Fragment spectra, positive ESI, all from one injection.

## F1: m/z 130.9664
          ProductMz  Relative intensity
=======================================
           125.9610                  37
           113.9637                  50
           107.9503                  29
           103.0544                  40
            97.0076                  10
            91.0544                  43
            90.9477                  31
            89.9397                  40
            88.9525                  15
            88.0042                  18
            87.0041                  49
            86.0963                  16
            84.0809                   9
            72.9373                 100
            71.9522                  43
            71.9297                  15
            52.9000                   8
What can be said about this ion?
Likely inorganic or metal-containing ion. Estimated probability 0.80. Retention 3.8 min.

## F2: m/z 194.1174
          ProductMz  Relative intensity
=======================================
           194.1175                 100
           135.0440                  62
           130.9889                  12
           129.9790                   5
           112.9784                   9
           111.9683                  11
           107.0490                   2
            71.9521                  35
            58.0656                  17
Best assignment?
Likely formula C11H16NO2 ([M]+, ion C11H16NO2+). Estimated probability 0.81. Retention 3.9 min.
Peak assignments: 194.1175 C11H16NO2+ precursor | 135.0440 C8H7O2+ (C3H9N lost) | 58.0656 C3H8N+ (C8H8O2 lost)
Possible structures for C11H16NO2 [M]+ (probability): (4-carboxyphenyl)methyl-trimethylazanium, C[N+](C)(C)Cc1ccc(C(=O)O)cc1 48% | (3-carboxyphenyl)methyl-trimethylazanium, C[N+](C)(C)Cc1cccc(C(=O)O)c1 3% | other 49%

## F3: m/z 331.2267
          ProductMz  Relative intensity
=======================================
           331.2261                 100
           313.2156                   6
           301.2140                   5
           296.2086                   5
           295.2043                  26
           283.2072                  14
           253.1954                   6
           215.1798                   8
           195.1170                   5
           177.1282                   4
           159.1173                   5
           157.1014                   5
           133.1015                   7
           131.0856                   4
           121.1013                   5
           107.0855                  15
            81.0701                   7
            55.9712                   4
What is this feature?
Ion formula C21H31O3+; adduct and structure open. Estimated probability 0.98. Retention 3.9 min.
Peak assignments: 331.2261 C21H31O3+ precursor | 313.2156 C21H29O2+ (H2O lost) | 253.1954 C19H25+ (C2H6O3 lost) | 215.1798 C16H23+ (C5H8O3 lost) | 177.1282 C12H17O+ (C9H14O2 lost) | 159.1173 C12H15+ (C9H16O3 lost) | 157.1014 C12H13+ (C9H18O3 lost) | 133.1015 C10H13+ (C11H18O3 lost) | 131.0856 C10H11+ | 121.1013 C9H13+ | 107.0855 C8H11+ | 81.0701 C6H9+

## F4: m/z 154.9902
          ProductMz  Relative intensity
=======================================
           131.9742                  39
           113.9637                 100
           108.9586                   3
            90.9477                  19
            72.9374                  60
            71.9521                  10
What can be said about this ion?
Likely inorganic or metal-containing ion. Estimated probability 0.80. Retention 4.0 min.

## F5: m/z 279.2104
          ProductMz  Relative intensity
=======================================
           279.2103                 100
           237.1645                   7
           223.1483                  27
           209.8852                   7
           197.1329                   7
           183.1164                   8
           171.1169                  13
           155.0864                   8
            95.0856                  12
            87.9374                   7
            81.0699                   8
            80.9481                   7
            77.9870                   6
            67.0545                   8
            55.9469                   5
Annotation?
Tentative composition C21H27+. Estimated probability 0.64. Retention 4.2 min.
Peak assignments: 279.2103 C21H27+ precursor | 237.1645 C18H21+ (C3H6 lost) | 223.1483 C17H19+ (C4H8 lost) | 197.1329 C15H17+ (C6H10 lost) | 183.1164 C14H15+ (C7H12 lost) | 171.1169 C13H15+ (C8H12 lost) | 155.0864 C12H11+ (C9H16 lost) | 95.0856 C7H11+ (C14H16 lost) | 81.0699 C6H9+ (C15H18 lost) | 67.0545 C5H7+

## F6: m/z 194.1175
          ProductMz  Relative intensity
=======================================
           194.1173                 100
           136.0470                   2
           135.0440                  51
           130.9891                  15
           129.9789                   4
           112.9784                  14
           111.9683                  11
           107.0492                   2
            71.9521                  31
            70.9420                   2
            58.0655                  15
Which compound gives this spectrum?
Likely formula C11H16NO2 ([M]+, ion C11H16NO2+). Retention 4.2 min.

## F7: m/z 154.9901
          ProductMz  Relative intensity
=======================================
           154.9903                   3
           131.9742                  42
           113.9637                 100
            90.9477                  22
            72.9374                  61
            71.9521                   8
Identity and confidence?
Likely inorganic or metal-containing ion. Estimated probability 0.80. Retention 4.3 min.

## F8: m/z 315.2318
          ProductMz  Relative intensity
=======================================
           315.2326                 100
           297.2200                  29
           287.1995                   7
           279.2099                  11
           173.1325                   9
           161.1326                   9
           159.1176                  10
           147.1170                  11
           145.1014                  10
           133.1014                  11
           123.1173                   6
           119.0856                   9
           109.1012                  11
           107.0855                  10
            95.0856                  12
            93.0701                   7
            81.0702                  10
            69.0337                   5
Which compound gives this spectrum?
Ion formula C21H31O2+; adduct and structure open. Estimated probability 1.00. Retention 4.3 min.
Peak assignments: 315.2326 C21H31O2+ precursor | 279.2099 C21H27+ (2 H2O lost) | 173.1325 C13H17+ (C8H14O2 lost) | 161.1326 C12H17+ (C9H14O2 lost) | 159.1176 C12H15+ (C9H16O2 lost) | 147.1170 C11H15+ (C10H16O2 lost) | 145.1014 C11H13+ (C10H18O2 lost) | 133.1014 C10H13+ (C11H18O2 lost) | 123.1173 C9H15+ (C12H16O2 lost) | 119.0856 C9H11+ (C12H20O2 lost) | 109.1012 C8H13+ | 107.0855 C8H11+ | 95.0856 C7H11+ | 93.0701 C7H9+ | 81.0702 C6H9+ | 69.0337 C4H5O+
Possible structures (probability): 5beta-dihydrodeoxycorticosterone, CC12CCC(=O)CC1CCC1C2CCC2(C)C(C(=O)CO)CCC12 as [M+H-H2O]+ 29% | 16-Dehydropregnenolone, CC(=O)C1=CCC2C3CC=C4CC(O)CCC4(C)C3CCC12C as [M+H]+ 11% | 3alpha-Hydroxytibolone, C#CC1(O)CCC2C3C(C)CC4=C(CCC(O)C4)C3CCC21C as [M+H]+ 7% | oxymetholone, CC12CC(=CO)C(=O)CC1CCC1C2CCC2(C)C1CCC2(C)O as [M+H-H2O]+ 6% | CC1=C2C(C=O)CC2(C)C2CC3C(=O)CC(C)C2(CC1)C3(C)C as [M+H]+ 3% | other 44%

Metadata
Organism: Rattus
MS platform: Q Exactive
Preparation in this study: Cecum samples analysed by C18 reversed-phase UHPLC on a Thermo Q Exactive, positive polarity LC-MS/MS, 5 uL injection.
This injection: method: C18 reversed-phase UHPLC, Q Exactive, positive mode; material: cecum
Title: SEED - Rat Cecum
MassIVE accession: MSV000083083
